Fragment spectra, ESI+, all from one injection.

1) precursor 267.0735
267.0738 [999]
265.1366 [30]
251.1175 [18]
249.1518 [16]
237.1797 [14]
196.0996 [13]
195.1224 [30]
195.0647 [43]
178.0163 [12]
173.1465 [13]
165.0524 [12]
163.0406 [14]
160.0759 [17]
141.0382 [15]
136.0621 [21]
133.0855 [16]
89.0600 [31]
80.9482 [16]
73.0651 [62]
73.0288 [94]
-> Best ion formula, uncertain: C13H12N2NaO3+. Another ion of the same compound would help confirm this. RT = 13.7 min

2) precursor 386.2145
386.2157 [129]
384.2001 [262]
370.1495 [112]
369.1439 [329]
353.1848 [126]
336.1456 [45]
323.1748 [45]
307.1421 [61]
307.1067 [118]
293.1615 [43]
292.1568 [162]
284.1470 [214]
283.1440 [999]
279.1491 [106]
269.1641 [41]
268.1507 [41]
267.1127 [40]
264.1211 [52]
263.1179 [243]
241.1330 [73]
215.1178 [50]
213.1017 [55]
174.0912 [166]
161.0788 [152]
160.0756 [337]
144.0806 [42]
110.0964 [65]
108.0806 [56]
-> Fragments with one fitting formula: 110.0964 C7H12N+, 108.0806 C7H10N+. RT = 13.6 min

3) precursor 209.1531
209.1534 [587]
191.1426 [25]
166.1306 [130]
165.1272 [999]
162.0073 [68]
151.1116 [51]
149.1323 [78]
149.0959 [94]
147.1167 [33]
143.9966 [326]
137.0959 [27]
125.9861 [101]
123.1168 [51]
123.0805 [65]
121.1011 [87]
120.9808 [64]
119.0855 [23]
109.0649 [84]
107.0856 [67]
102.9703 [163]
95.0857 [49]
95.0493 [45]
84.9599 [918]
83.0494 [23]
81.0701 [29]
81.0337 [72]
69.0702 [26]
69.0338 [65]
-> The ion is C13H21O2+. Some main peaks are unassigned, so the spectrum may be mixed. RT = 13.7 min

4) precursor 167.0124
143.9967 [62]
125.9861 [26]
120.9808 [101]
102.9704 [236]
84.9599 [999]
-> Reads as inorganic or metal-containing ion. RT = 13.8 min

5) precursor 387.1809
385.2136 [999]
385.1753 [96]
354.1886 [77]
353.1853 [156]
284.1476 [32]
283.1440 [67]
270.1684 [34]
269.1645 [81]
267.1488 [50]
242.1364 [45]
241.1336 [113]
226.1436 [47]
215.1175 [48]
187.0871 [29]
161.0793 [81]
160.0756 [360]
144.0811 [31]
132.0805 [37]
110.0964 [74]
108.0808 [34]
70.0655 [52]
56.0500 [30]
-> Fragments with one fitting formula: 110.0964 C7H12N+, 70.0655 C4H8N+. RT = 13.6 min

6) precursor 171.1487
171.1491 [999] precursor
153.0657 [18]
148.9770 [36]
111.0556 [19]
90.0744 [22]
89.0712 [710] C3H9N2O+ loss of C6H10
88.9529 [34]
88.0759 [14]
83.0858 [133] C6H11+ loss of C3H8N2O
73.0481 [15]
72.0447 [487] C3H6NO+ loss of C6H13N
55.0546 [40] C4H7+
-> Likely formula C9H18N2O ([M+H]+, ion C9H19N2O+). RT = 13.8 min.
Possible structures for C9H18N2O [M+H]+ (probability): 3-Cyclohexyl-1,1-dimethylurea, CN(C)C(=O)NC1CCCCC1, p=0.14; none of these, p=0.86

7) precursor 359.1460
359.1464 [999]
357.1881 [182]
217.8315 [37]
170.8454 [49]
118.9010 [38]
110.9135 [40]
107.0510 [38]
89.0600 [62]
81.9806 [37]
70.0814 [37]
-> Best ion formula, uncertain: C15H28KO7+. Another ion of the same compound would help confirm this. RT = 13.6 min

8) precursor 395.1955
395.1977 [999] precursor
393.1833 [35]
381.1780 [37]
380.1733 [61] C22H24N2O4+•
369.1802 [11] C21H25N2O4+ loss of C2H2
365.1512 [13] C21H21N2O4+ loss of C2H6
331.1425 [10] C21H19N2O2+ loss of C2H8O2
321.1595 [10] C20H21N2O2+ loss of C3H6O2
309.1237 [15] C18H17N2O3+ loss of C5H10O
281.1654 [18] C18H21N2O+
280.1537 [9]
279.1491 [67] C18H19N2O+
277.1350 [11] C18H17N2O+
267.1132 [37] C16H15N2O2+
262.1478 [21] C18H18N2+•
253.1340 [23] C16H17N2O+
251.1185 [26] C16H15N2O+
238.1075 [12] C12H16NO4+
237.1032 [22] C15H13N2O+
235.0870 [17] C15H11N2O+
233.1078 [18] C16H13N2+
227.1175 [60] C14H15N2O+
212.0941 [42] C13H12N2O+•
211.0876 [13] C13H11N2O+
198.0917 [19] C13H12NO+
186.0921 [19] C12H12NO+
136.0755 [38] C8H10NO+
75.0445 [11] C3H7O2+
-> Likely formula C23H26N2O4 ([M+H]+, ion C23H27N2O4+). RT = 13.7 min.
Possible structures for C23H26N2O4 [M+H]+ (probability): C=CC1CN2CCC3=c4c(OC)cccc4=NC3=C2CC1C(=COC)C(=O)OC, p=0.31; none of these, p=0.69

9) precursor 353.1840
353.1860 [999] precursor
351.1650 [40]
335.1397 [26]
325.1909 [42] C20H25N2O2+ loss of CO
322.1620 [20]
321.1603 [45] C20H21N2O2+ loss of CH4O
319.1339 [21]
307.1444 [74] C19H19N2O2+ loss of C2H6O
281.1280 [56] C17H17N2O2+ loss of C4H8O
267.1498 [65] C17H19N2O+ loss of C4H6O2
265.1343 [75] C17H17N2O+ loss of C4H8O2
253.1323 [23] C16H17N2O+
251.1551 [91] C17H19N2+
242.1366 [75]
241.1572 [32]
241.1333 [460] C15H17N2O+
230.1403 [62] C14H18N2O+•
213.1021 [30] C13H13N2O+
197.1071 [35] C13H13N2+
193.1434 [18]
187.0868 [81] C11H11N2O+
160.0756 [111] C10H10NO+
158.0595 [20] C10H8NO+
153.0908 [40] C9H13O2+
144.0807 [113] C10H10N+
127.9223 [18]
108.0810 [19] C7H10N+
93.0699 [34] C7H9+
-> Best ion formula, uncertain: C21H25N2O3+. Possibly formed in the source. RT = 13.8 min

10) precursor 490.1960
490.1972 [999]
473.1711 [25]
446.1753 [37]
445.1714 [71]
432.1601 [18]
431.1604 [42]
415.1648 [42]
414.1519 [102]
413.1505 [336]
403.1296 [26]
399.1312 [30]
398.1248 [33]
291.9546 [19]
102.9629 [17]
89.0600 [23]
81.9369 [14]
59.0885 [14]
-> Precursor loses C2H5NO2 to 415.1648. Fragments with one fitting formula: 89.0600 C4H9O2+. RT = 13.7 min

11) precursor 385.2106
383.1965 [594]
370.1498 [193]
369.1445 [305]
353.1851 [58] C21H25N2O3+ loss of CH4O
351.1692 [50] C21H23N2O3+ loss of CH6O
336.1473 [47]
335.1379 [54]
323.1745 [62] C20H23N2O2+ loss of C2H6O2
307.1440 [80] C19H19N2O2+ loss of C3H10O2
307.1069 [156]
293.1598 [46]
292.1566 [193] C19H20N2O+•
284.1472 [244]
283.1441 [999] C17H19N2O2+
279.1493 [113] C18H19N2O+
268.1519 [46]
267.1474 [83]
267.1128 [60] C16H15N2O2+
264.1227 [57]
263.1181 [287]
215.1170 [61] C13H15N2O+
213.1019 [59] C13H13N2O+
174.0914 [216] C11H12NO+
161.0792 [111]
160.0756 [489] C10H10NO+
144.0807 [76] C10H10N+
108.0810 [96] C7H10N+
70.0654 [63] C4H8N+
-> The ion is C22H29N2O4+. This scan alone may not settle the call. RT = 13.6 min

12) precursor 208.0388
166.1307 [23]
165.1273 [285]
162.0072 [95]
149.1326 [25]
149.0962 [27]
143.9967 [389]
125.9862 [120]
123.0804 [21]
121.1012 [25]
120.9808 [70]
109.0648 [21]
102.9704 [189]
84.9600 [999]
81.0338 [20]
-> Probably not a sample metabolite as such: calcium adduct ion, CaC7H10N3O2+. RT = 13.8 min

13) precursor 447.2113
447.2122 [999] precursor
431.2168 [336]
430.2066 [106]
429.2021 [257] C23H29N2O6+ loss of H2O
414.2158 [112]
413.2079 [129]
411.1909 [79] C23H27N2O5+ loss of 2 H2O
403.2228 [259] C22H31N2O5+ loss of CO2
271.1409 [128] C13H21NO5+•
261.1237 [102] C14H17N2O3+
243.1132 [71] C14H15N2O2+
240.1591 [90] C13H22NO3+
239.1514 [196] C13H21NO3+•
238.1436 [652] C13H20NO3+
237.1367 [101] C13H19NO3+•
232.0963 [212] C13H14NO3+
226.1435 [270] C12H20NO3+
224.1284 [161] C12H18NO3+
210.1124 [81] C11H16NO3+
208.1333 [137] C12H18NO2+
206.1176 [77] C12H16NO2+
190.0863 [84] C11H12NO2+
178.0862 [200] C10H12NO2+
176.0707 [206] C10H10NO2+
160.0754 [83] C10H10NO+
115.0390 [110] C5H7O3+
110.0968 [148] C7H12N+
75.0444 [122] C3H7O2+
-> Likely formula C23H30N2O7 ([M+H]+, ion C23H31N2O7+). RT = 13.8 min

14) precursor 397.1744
397.1741 [999] precursor
395.1981 [331]
383.1959 [48]
381.1799 [96]
369.1834 [80]
367.1639 [43] C21H23N2O4+ loss of CH2O
366.1534 [50]
365.1487 [68] C21H21N2O4+ loss of CH4O
355.1655 [54] C20H23N2O4+ loss of C2H2O
321.1587 [45] C20H21N2O2+ loss of C2H4O3
309.1225 [46] C18H17N2O3+ loss of C4H8O2
291.1125 [41] C18H15N2O2+
281.1655 [32] C18H21N2O+
279.1487 [79] C18H19N2O+
268.1160 [46]
267.1122 [178] C16H15N2O2+
262.1466 [64] C18H18N2+•
249.1378 [35] C17H17N2+
237.1017 [57] C15H13N2O+
235.0864 [45] C15H11N2O+
233.1070 [54] C16H13N2+
227.1174 [57] C14H15N2O+
221.1075 [48] C15H13N2+
214.1096 [65] C13H14N2O+•
186.0910 [62] C12H12NO+
160.0757 [41] C10H10NO+
137.0597 [38] C8H9O2+
108.0809 [112] C7H10N+
-> Likely formula C22H24N2O5 ([M+H]+, ion C22H25N2O5+). This scan alone may not settle the call. RT = 13.7 min

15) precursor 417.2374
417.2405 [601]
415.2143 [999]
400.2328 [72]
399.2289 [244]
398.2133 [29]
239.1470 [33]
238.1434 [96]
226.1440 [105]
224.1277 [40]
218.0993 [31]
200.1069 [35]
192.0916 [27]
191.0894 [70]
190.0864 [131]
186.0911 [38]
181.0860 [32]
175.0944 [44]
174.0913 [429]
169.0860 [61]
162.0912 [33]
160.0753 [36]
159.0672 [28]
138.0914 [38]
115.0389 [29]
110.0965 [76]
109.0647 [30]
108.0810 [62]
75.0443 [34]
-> Best ion formula, uncertain: C23H33N2O5+. RT = 13.8 min

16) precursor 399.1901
399.1896 [999] precursor
397.2182 [227]
397.1743 [114]
383.1965 [585]
381.1819 [87] C22H25N2O4+ loss of H2O
369.1813 [242] C21H25N2O4+ loss of CH2O
283.1439 [104] C17H19N2O2+
267.1491 [81] C17H19N2O+
255.1485 [158] C16H19N2O+
241.1337 [98] C15H17N2O+
238.1435 [116] C13H20NO3+
229.0972 [55] C13H13N2O2+
226.1432 [75] C12H20NO3+
224.1272 [77] C12H18NO3+
214.1100 [95] C13H14N2O+•
213.1019 [113] C13H13N2O+
200.0941 [448] C12H12N2O+•
199.0863 [47] C12H11N2O+
186.0912 [49] C12H12NO+
176.0707 [164] C10H10NO2+
174.0914 [114] C11H12NO+
174.0549 [190] C10H8NO2+
172.0755 [94] C11H10NO+
160.0756 [199] C10H10NO+
146.0598 [68] C9H8NO+
115.0388 [57] C5H7O3+
110.0965 [100] C7H12N+
108.0810 [152] C7H10N+
-> Best ion formula, uncertain: C22H27N2O5+. RT = 13.8 min.
Possible structures for C22H26N2O5 [M+H]+ (probability): C=CC1C[N+]2([O-])CCC3(C(=O)Nc4ccccc43)C2CC1C(=COC)C(=O)OC, p=0.13; none of these, p=0.87

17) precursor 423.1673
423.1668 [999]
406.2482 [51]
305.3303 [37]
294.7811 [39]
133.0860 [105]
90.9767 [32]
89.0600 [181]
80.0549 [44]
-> [M+K]+ of C22H28N2O4; probably Isorhynchophylline, CCC1CN2CCC3(C(=O)Nc4ccccc43)C2CC1C(=COC)C(=O)OC or a near isomer. Another ion of the same compound would help confirm this. RT = 13.8 min

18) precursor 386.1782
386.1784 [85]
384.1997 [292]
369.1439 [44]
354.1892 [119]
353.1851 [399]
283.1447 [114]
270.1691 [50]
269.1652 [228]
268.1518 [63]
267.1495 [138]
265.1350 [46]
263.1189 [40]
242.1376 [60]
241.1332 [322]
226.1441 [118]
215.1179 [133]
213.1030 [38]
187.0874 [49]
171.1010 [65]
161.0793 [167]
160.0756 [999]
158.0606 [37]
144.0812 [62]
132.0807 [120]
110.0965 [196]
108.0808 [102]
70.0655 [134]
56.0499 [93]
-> Fragments with one fitting formula: 144.0812 C10H10N+, 132.0807 C9H10N+, 110.0965 C7H12N+, 108.0808 C7H10N+, 70.0655 C4H8N+, 56.0499 C3H6N+. RT = 13.6 min

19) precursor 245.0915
245.0919 [999] precursor
243.0741 [8]
230.0688 [10]
228.0842 [59]
227.0813 [327] C13H11N2O2+ loss of H2O
218.0809 [19] C12H12NO3+ loss of HCN
217.0975 [19] C12H13N2O2+ loss of CO
216.0656 [56] C12H10NO3+ loss of CH3N
212.0576 [9]
206.1393 [8]
204.0652 [17] C11H10NO3+ loss of C2H3N
201.0737 [28]
200.0705 [213] C12H10NO2+ loss of CH3NO
199.0862 [9]
189.1024 [20] C11H13N2O+ loss of C2O2
188.0704 [11]
184.0629 [8]
160.0758 [12]
148.0871 [9]
124.0869 [223]
107.9671 [8]
72.0810 [9]
-> Likely formula C13H12N2O3 ([M+H]+, ion C13H13N2O3+). RT = 13.6 min

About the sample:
Species: Mitragyna speciosa
Acquired on: Q Exactive Plus
Method: positive mode, Q Exactive Plus
Strain: red vein
Material: leaf
Project: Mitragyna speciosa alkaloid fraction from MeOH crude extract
Keywords: Natural Product
MassIVE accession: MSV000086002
